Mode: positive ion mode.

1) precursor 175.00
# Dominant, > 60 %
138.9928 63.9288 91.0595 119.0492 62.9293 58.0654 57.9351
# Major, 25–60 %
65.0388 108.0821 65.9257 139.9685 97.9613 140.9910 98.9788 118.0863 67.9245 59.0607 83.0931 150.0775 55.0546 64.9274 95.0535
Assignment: Reads as inorganic or metal-containing ion. This scan alone may not settle the call. RT 434 s.

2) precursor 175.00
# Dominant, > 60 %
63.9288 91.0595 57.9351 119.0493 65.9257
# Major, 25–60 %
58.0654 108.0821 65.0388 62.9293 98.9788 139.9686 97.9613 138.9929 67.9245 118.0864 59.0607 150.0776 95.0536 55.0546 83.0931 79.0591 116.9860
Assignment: Reads as inorganic or metal-containing ion. This scan alone may not settle the call. RT 434 s.

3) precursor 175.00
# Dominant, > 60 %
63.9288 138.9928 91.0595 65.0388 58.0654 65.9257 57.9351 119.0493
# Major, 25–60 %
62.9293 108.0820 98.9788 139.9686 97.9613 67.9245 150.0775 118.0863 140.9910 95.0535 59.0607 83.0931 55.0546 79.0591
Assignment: Reads as inorganic or metal-containing ion. This scan alone may not settle the call. RT 435 s.

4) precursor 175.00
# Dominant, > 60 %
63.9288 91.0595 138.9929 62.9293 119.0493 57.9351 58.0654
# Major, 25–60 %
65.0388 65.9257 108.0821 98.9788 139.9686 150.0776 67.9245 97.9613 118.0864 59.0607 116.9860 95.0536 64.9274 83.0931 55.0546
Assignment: Reads as inorganic or metal-containing ion. This scan alone may not settle the call. RT 436 s.

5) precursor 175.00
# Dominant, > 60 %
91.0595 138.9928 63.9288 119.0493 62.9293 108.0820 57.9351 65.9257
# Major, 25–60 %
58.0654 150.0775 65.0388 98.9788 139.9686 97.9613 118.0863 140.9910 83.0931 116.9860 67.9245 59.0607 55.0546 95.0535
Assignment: Reads as inorganic or metal-containing ion. This scan alone may not settle the call. RT 436 s.

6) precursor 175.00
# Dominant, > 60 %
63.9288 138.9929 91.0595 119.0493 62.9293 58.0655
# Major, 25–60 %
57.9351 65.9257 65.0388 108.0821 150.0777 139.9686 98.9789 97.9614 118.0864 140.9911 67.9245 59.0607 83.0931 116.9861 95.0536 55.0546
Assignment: Reads as inorganic or metal-containing ion. This scan alone may not settle the call. RT 437 s.

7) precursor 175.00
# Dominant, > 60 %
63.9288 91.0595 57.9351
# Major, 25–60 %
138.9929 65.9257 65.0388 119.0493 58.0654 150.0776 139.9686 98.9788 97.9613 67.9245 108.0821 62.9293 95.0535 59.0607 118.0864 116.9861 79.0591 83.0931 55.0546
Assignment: Reads as inorganic or metal-containing ion. This scan alone may not settle the call. RT 437 s.

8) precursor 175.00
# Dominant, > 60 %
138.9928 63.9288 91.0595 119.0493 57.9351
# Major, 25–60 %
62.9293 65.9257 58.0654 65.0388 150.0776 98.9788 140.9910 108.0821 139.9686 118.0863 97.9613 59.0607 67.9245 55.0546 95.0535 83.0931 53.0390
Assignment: Reads as inorganic or metal-containing ion. This scan alone may not settle the call. RT 438 s.

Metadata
Source given for the study: Air samples (PM2.5)
Acquired on: Q Exactive HF-X
Material: PM2.5 air particulate
Extract: water (water-soluble organic compounds)
Project: MCOH LC-Orbitrap HRMS ESI+ WSOC Dataset
